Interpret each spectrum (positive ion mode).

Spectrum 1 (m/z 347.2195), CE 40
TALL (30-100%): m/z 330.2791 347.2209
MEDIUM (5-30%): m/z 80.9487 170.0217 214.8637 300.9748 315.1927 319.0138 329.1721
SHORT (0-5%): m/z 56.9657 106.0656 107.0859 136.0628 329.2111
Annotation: The ion is C19H32NaO4+. Another ion of the same compound would help confirm this. The spectrum may be mixed. Observed at 6.6 min.

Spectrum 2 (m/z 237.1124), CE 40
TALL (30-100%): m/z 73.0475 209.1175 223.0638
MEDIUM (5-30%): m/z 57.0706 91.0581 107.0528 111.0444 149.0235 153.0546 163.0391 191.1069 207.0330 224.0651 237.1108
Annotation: Ion C13H17O4+, likely [M+H]+ of C13H16O4; structure open. The spectrum may be mixed. Observed at 6.6 min.

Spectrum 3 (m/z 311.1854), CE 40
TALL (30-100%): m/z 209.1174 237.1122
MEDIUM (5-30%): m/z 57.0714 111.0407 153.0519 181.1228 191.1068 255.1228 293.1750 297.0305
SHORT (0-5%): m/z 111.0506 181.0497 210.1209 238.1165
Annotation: Ion C17H27O5+, likely [M+H]+ of C17H26O5; structure open. Estimated probability 0.89. The spectrum may be mixed. Observed at 6.6 min.
Assigned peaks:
181.0497 C9H9O4+ (C8H18O lost)
181.1228 C11H17O2+ (C6H10O3 lost)
191.1068 C12H15O2+ (C5H12O3 lost)
209.1174 C12H17O3+ (C5H10O2 lost)
237.1122 C13H17O4+ (C4H10O lost)
255.1228 C13H19O5+ (C4H8 lost)
293.1750 C17H25O4+ (H2O lost)

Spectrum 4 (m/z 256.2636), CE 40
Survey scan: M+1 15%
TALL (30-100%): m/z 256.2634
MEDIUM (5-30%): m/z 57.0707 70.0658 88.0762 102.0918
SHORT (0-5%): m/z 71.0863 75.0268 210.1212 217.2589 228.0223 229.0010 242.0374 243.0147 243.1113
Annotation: [M+H]+ of C16H33NO; a weak lead is 4-Dodecylmorpholine, CCCCCCCCCCCCN1CCOCC1 or something close to it. Class: Organonitrogen compounds. Estimated probability 0.56. Observed at 6.6 min.
Structure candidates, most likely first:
4-Dodecylmorpholine, CCCCCCCCCCCCN1CCOCC1 as [M+H]+ 56%
Lauryldiethanolamine, CCCCCCCCCCCCN(CCO)CCO as [M+H-H2O]+ 13%
other 31%
Assigned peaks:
57.0707 C4H9+ (C12H25NO lost)
70.0658 C4H8N+ (C12H26O lost)
71.0863 C5H11+ (C11H23NO lost)
88.0762 C4H10NO+ (C12H24 lost)
102.0918 C5H12NO+ (C11H22 lost)
256.2634 precursor

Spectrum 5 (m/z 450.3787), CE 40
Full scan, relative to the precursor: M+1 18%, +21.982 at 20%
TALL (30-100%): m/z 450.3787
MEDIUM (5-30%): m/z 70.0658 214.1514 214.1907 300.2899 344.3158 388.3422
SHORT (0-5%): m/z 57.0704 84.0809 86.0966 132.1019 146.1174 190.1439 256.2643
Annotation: [M+H]+ of C24H51NO6; a weak lead is CCCCCCCCCCCCN(CCOCCOCCO)CCOCCOCCO or something close to it. Estimated probability 0.52. Observed at 6.6 min.
Structure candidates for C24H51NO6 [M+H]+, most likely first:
CCCCCCCCCCCCN(CCOCCOCCO)CCOCCOCCO 40%
CCCCCCCCCCCCN(CCOCCO)CCOCCOCCOCCO (in silico) 4%
other 56%
Assigned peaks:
57.0704 C4H9+
70.0658 C4H8N+
84.0809 C5H10N+
86.0966 C5H12N+
132.1019 C6H14NO2+
146.1174 C7H16NO2+
190.1439 C9H20NO3+
256.2643 C16H34NO+ (C8H18O5 lost)
300.2899 C18H38NO2+ (C6H14O4 lost)
344.3158 C20H42NO3+ (C4H10O3 lost)
388.3422 C22H46NO4+ (C2H6O2 lost)
450.3787 precursor

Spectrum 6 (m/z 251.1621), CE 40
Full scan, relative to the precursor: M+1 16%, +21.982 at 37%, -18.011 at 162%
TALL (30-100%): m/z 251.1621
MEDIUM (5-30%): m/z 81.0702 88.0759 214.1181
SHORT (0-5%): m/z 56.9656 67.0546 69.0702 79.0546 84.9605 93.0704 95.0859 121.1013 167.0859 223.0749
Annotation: By mass alone: 95.0859 C7H11+, 88.0759 C4H10NO+, 81.0702 C6H9+, 69.0702 C5H9+, 67.0546 C5H7+. Observed at 6.6 min.

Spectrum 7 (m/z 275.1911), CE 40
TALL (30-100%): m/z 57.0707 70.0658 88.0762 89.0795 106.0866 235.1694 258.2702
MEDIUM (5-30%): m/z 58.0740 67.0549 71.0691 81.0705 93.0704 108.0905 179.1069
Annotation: By mass alone: 88.0762 C4H10NO+, 70.0658 C4H8N+, 67.0549 C5H7+, 57.0707 C4H9+. Often a marker: 70.0658 (proline immonium); isomers are possible. Observed at 6.7 min.

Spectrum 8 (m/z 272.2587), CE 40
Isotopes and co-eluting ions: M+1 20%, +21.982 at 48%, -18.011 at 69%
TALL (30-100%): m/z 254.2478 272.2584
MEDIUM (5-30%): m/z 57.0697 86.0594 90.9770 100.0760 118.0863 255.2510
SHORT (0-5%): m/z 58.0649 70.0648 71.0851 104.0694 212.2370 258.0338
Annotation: Ion C16H34NO2+, likely [M+H]+ of C16H33NO2; structure open. Estimated probability 0.79. Observed at 6.7 min.
Structure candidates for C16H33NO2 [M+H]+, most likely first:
CCCCCCCCCCCCN1CCOC(O)C1 (in silico) 11%
other 89%
Assigned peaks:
57.0697 C4H9+
86.0594 C4H8NO+ (C12H26O lost)
100.0760 C5H10NO+ (C11H24O lost)
118.0863 C5H12NO2+ (C11H22 lost)
254.2478 C16H32NO+ (H2O lost)
272.2584 precursor

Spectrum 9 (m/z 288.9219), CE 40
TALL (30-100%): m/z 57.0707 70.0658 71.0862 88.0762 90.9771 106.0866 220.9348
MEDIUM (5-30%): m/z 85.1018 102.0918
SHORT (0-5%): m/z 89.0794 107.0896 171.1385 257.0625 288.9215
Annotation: Likely inorganic or metal-containing ion. Estimated probability 0.80. The spectrum may be mixed. Observed at 6.7 min.

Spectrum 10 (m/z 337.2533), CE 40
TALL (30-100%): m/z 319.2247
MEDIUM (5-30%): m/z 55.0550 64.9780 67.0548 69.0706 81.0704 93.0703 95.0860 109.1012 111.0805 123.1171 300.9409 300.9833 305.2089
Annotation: By mass alone: 123.1171 C9H15+, 109.1012 C8H13+, 95.0860 C7H11+, 93.0703 C7H9+, 81.0704 C6H9+, 69.0706 C5H9+, 67.0548 C5H7+, 55.0550 C4H7+. The spectrum may be mixed. Observed at 6.7 min.

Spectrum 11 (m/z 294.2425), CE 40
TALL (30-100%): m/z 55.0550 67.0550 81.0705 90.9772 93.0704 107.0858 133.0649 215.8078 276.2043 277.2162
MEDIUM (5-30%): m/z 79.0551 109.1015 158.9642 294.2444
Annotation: Tentative composition C18H32NO2+. Estimated probability 0.83. The spectrum may be mixed. Observed at 6.7 min.
Structure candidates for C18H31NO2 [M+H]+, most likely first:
18-aminooctadeca-9,12,15-trienoic acid, NCCC=CCC=CCC=CCCCCCCCC(=O)O 8%
other 92%
Assigned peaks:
55.0550 C4H7+
67.0550 C5H7+
79.0551 C6H7+
81.0705 C6H9+
93.0704 C7H9+
107.0858 C8H11+ (C10H21NO2 lost)
109.1015 C8H13+ (C10H19NO2 lost)
133.0649 C9H9O+ (C9H23NO lost)
277.2162 C18H29O2+ (NH3 lost)
294.2444 precursor

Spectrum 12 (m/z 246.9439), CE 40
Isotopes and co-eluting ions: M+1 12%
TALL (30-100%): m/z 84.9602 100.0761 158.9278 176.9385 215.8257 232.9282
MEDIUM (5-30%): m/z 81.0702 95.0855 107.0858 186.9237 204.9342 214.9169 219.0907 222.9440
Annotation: Likely inorganic or metal-containing ion. Estimated probability 0.80. Observed at 6.7 min.

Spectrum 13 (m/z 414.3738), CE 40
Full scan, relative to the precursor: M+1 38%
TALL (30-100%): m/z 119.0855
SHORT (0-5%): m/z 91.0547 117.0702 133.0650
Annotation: Tentative composition C28H48NO+. Estimated probability 0.78. Observed at 6.7 min.
Assigned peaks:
119.0855 C9H11+

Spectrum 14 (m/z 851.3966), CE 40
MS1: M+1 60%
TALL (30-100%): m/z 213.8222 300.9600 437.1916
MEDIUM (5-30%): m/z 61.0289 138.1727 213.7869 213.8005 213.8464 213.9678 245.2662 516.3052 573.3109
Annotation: Tentative composition C48H60NaO12+. Some main peaks are unassigned, so the spectrum may be mixed. Observed at 6.7 min.

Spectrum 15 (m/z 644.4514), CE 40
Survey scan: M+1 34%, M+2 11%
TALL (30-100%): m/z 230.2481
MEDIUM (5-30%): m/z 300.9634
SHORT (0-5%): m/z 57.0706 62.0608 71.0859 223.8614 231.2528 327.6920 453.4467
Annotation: Formula candidates: C31H67NO10P+ (score 0.22, explains 80%). Observed at 6.7 min.

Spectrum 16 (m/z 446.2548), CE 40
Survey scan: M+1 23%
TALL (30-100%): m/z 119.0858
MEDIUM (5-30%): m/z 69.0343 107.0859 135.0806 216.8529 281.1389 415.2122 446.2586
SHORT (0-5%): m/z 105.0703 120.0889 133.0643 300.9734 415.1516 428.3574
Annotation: Ion C25H36NO6+, likely [M+NH4]+ of C25H32O6; structure open. Estimated probability 0.88. Observed at 6.7 min.
Structure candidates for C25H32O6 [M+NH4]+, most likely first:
Cc1ccc(C2OC(C(O)CO)C3OC(c4ccc(C)c(C)c4)OC(C)C3O2)cc1C 13%
Cc1ccc(C2OC3COC(c4ccc(C(C)C)cc4)OC3C(C(O)CO)O2)cc1C 9%
Cc1ccc(C2OCC3OC(c4ccc(C(C)C)cc4)OC(C(O)CO)C3O2)cc1C 5%
other 73%
Assigned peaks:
69.0343 C4H5O+
107.0859 C8H11+
119.0858 C9H11+
135.0806 C9H11O+
281.1389 C15H21O5+ (C10H15NO lost)
415.2122 C24H31O6+ (CH5N lost)
446.2586 precursor

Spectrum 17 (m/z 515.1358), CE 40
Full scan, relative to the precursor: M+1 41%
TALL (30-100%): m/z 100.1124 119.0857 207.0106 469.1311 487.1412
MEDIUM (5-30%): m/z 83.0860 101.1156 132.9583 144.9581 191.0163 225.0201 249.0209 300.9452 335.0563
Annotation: Mass differences fit CO to 487.1412, CH2O2 to 469.1311. By mass alone: 119.0857 C9H11+, 100.1124 C6H14N+, 83.0860 C6H11+. Observed at 6.7 min.

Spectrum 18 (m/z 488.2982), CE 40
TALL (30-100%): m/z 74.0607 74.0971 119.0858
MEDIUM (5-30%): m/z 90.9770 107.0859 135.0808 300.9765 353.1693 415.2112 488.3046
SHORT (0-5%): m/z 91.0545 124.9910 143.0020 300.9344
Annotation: By mass alone: 135.0808 C9H11O+, 119.0858 C9H11+, 107.0859 C8H11+, 74.0971 C4H12N+, 74.0607 C3H8NO+. Observed at 6.8 min.

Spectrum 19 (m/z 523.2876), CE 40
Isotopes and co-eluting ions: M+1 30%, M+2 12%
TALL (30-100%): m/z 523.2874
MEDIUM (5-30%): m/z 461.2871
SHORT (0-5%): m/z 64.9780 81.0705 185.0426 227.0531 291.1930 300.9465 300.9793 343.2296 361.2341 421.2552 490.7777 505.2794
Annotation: Tentative composition C26H44NaO9+. This scan alone may not settle the call. Estimated probability 0.82. Observed at 6.8 min.
Assigned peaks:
81.0705 C6H9+
185.0426 C6H10NaO5+
227.0531 C8H12NaO6+
291.1930 C16H28NaO3+
421.2552 C22H38NaO6+ (C4H6O3 lost)
461.2871 C25H42NaO6+ (CH2O3 lost)
505.2794 C26H42NaO8+ (H2O lost)
523.2874 precursor

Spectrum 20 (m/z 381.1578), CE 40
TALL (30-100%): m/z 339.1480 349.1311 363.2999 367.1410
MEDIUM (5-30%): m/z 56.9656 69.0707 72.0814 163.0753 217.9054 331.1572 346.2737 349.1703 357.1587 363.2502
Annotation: Mass differences fit C2H2O to 339.1480. By mass alone: 72.0814 C4H10N+, 69.0707 C5H9+. The spectrum may be mixed. Observed at 6.8 min.

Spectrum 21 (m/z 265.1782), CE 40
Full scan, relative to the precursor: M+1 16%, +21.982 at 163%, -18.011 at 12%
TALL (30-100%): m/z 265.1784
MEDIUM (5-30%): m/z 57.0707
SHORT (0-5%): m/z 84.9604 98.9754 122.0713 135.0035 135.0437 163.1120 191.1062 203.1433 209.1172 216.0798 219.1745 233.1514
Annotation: Tentative composition C14H26NaO3+. Estimated probability 0.63. Observed at 6.8 min.
Assigned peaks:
57.0707 C4H9+
163.1120 C11H15O+ (C3H11NaO2 lost)
233.1514 C13H22NaO2+ (CH4O lost)
265.1784 precursor

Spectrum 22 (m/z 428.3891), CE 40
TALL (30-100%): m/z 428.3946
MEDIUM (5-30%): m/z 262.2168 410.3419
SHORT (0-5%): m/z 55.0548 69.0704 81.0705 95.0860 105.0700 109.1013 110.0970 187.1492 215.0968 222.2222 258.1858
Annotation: By mass alone: 110.0970 C7H12N+, 109.1013 C8H13+, 105.0700 C8H9+, 95.0860 C7H11+, 81.0705 C6H9+, 69.0704 C5H9+, 55.0548 C4H7+. The spectrum may be mixed. Observed at 6.8 min.

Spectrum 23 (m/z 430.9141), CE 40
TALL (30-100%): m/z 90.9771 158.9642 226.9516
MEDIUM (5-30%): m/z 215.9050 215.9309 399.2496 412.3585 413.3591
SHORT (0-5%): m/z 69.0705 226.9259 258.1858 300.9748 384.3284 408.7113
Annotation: Likely inorganic or metal-containing ion. Estimated probability 0.80. The spectrum may be mixed. Observed at 6.8 min.

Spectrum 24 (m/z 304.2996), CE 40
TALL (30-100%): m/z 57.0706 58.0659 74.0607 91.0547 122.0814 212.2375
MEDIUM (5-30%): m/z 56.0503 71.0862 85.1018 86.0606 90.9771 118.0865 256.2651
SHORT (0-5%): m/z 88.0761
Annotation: [M]+ of C21H38N; probably Benzododecinium, CCCCCCCCCCCC[N+](C)(C)Cc1ccccc1 or a near isomer. Class: Benzene and substituted derivatives. Estimated probability 0.81. The spectrum may be mixed. Observed at 6.8 min.
Structure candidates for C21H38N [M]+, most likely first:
Benzododecinium, CCCCCCCCCCCC[N+](C)(C)Cc1ccccc1 81%
other 19%
Assigned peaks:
56.0503 C3H6N+
57.0706 C4H9+
58.0659 C3H8N+
71.0862 C5H11+
85.1018 C6H13+
91.0547 C7H7+
212.2375 C14H30N+ (C7H8 lost)

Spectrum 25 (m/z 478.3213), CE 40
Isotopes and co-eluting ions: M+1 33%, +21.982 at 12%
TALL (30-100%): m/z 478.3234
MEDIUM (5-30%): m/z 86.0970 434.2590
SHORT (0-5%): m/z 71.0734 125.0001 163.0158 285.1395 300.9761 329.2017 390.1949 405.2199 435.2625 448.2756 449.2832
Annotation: [M+H]+ of C33H39N3; best candidate, uncertain: CCN=C1C=CC(=C(c2ccc(N(CC)CC)cc2)c2ccc(N(CC)CC)cc2)c2ccccc21. Estimated probability 0.69. Observed at 6.9 min.
Structure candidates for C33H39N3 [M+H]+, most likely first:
CCN=C1C=CC(=C(c2ccc(N(CC)CC)cc2)c2ccc(N(CC)CC)cc2)c2ccccc21 69%
other 31%
Assigned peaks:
86.0970 C5H12N+
285.1395 C20H17N2+ (C13H23N lost)
329.2017 C23H25N2+ (C10H15N lost)
434.2590 C30H32N3+ (C3H8 lost)
448.2756 C31H34N3+ (C2H6 lost)
449.2832 C31H35N3+•
478.3234 precursor

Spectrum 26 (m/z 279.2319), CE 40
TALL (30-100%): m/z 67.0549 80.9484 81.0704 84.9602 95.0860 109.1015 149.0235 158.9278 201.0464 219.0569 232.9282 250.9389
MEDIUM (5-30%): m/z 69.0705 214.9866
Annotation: By mass alone: 109.1015 C8H13+, 95.0860 C7H11+, 81.0704 C6H9+, 69.0705 C5H9+, 67.0549 C5H7+. The spectrum may be mixed. Observed at 6.9 min.

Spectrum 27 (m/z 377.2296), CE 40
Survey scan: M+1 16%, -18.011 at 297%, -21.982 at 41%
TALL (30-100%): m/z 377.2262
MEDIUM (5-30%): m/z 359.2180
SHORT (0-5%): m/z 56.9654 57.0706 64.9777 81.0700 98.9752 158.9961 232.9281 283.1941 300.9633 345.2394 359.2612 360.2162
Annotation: By mass alone: 81.0700 C6H9+, 57.0706 C4H9+. Observed at 6.9 min.

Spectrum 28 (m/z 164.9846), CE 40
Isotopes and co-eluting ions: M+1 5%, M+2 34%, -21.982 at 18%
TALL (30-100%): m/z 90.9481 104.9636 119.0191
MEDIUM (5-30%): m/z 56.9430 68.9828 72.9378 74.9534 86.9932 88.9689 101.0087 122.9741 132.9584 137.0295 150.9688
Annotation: Likely inorganic or metal-containing ion. Estimated probability 0.80. Observed at 6.9 min.

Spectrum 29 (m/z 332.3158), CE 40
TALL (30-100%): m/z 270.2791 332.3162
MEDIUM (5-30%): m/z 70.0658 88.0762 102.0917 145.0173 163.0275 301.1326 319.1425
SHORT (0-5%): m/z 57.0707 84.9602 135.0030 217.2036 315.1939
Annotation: Ion C19H42NO3+, likely [M+H]+ of C19H41NO3; structure open. Class: Organonitrogen compounds. Estimated probability 0.86. The spectrum may be mixed. Observed at 6.9 min.
Structure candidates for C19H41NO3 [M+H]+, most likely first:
CCCCCCCCCCCCCN(CCO)CCOCCO (in silico) 20%
other 80%
Assigned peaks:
57.0707 C4H9+
70.0658 C4H8N+
88.0762 C4H10NO+
102.0917 C5H12NO+
270.2791 C17H36NO+ (C2H6O2 lost)
332.3162 precursor

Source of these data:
Organism or sample type: Triticum aestivum
Mass spectrometer: Thermo Q Exactive HF-X Orbitrap
Material: grain
Strain: Zhengmai 7698
Extract: 80% methanol
Method: positive polarity, C18
Sample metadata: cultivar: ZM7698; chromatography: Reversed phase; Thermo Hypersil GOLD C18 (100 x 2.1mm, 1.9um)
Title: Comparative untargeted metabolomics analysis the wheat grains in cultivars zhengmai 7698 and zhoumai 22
